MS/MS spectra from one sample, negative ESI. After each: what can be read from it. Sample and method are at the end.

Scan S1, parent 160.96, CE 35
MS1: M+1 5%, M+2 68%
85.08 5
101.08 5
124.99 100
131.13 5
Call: The ion is C6H3Cl2O-. A better scan would help confirm this. Eluted at 2658 s.

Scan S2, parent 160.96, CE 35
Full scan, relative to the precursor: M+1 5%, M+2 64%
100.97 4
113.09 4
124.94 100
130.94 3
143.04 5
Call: Ion formula probably C6H3Cl2O-. Possibly formed in the source. Eluted at 2659 s.

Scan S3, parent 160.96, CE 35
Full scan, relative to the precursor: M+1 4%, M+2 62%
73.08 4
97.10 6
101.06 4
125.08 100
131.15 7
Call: Ion formula probably C6H3Cl2O-. Possibly formed in the source. Eluted at 2661 s.

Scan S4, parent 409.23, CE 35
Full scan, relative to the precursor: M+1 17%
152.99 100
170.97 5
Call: Ion formula probably C19H38O7P-. A better scan would help confirm this. Eluted at 2662 s.

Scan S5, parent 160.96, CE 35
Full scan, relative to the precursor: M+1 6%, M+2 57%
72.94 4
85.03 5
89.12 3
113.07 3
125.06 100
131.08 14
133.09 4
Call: Ion formula probably C6H3Cl2O-. Possibly formed in the source. Eluted at 2663 s.

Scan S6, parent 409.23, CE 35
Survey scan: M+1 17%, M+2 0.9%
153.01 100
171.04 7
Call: Ion formula probably C19H38O7P-. A better scan would help confirm this. Eluted at 2663 s.

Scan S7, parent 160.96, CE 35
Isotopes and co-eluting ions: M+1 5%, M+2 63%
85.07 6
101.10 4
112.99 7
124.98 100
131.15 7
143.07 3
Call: Ion formula probably C6H3Cl2O-. A better scan would help confirm this. Eluted at 2665 s.

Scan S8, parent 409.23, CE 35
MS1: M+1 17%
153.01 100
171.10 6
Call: Ion formula probably C19H38O7P-. A better scan would help confirm this. Eluted at 2665 s.

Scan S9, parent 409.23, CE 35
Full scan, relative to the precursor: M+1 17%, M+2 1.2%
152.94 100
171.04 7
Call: Ion formula probably C19H38O7P-. A better scan would help confirm this. Eluted at 2666 s.

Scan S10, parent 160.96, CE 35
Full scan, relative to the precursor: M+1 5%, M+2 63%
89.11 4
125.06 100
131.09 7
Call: Ion formula probably C6H3Cl2O-. A better scan would help confirm this. Eluted at 2667 s.

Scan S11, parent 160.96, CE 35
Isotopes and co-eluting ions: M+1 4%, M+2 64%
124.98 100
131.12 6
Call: Ion formula probably C6H3Cl2O-. Possibly formed in the source. Eluted at 2668 s.

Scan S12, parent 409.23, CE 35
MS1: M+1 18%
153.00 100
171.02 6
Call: A weak lead: LPA 16:0, C19H39O7P, [M-H]-. Eluted at 2668 s.

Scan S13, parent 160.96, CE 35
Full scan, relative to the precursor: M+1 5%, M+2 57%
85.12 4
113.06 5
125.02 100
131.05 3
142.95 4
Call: Ion formula probably C6H3Cl2O-. A better scan would help confirm this. Eluted at 2670 s.

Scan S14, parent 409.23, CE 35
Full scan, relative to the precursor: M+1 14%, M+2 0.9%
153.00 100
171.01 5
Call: Ion formula probably C19H38O7P-. A better scan would help confirm this. Eluted at 2670 s.

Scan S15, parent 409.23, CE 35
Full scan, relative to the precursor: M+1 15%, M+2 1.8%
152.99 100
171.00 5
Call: Ion formula probably C19H38O7P-. A better scan would help confirm this. Eluted at 2672 s.

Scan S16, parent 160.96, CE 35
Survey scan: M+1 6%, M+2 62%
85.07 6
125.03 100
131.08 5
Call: Ion formula probably C6H3Cl2O-. A better scan would help confirm this. Eluted at 2672 s.

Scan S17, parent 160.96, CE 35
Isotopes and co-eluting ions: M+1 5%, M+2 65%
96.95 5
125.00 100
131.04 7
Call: Ion formula probably C6H3Cl2O-. A better scan would help confirm this. Eluted at 2674 s.

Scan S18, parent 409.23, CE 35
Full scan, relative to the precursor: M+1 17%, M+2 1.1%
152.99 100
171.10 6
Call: Ion formula probably C19H38O7P-. A better scan would help confirm this. Eluted at 2675 s.

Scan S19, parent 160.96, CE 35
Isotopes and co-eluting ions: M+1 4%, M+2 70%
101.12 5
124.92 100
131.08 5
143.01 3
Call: Reads as inorganic or metal-containing ion. Eluted at 2676 s.

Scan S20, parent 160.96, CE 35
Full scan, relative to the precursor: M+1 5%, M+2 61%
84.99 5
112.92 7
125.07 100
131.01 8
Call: Ion formula probably C6H3Cl2O-. A better scan would help confirm this. Eluted at 2677 s.

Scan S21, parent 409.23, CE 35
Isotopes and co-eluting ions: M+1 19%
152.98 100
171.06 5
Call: Ion formula probably C19H38O7P-. A better scan would help confirm this. Eluted at 2677 s.

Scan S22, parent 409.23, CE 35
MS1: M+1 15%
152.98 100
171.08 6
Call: Ion formula probably C19H38O7P-. A better scan would help confirm this. Eluted at 2679 s.

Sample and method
Listed for the study as a whole: Jatropha curcas, blank sample
Instrument: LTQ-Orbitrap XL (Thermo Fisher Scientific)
Run details: organism: Jatropha curcas; tissue: fruit; dev stage: stage 2; isolate: KDRI2022_SE15_JC0002
Study: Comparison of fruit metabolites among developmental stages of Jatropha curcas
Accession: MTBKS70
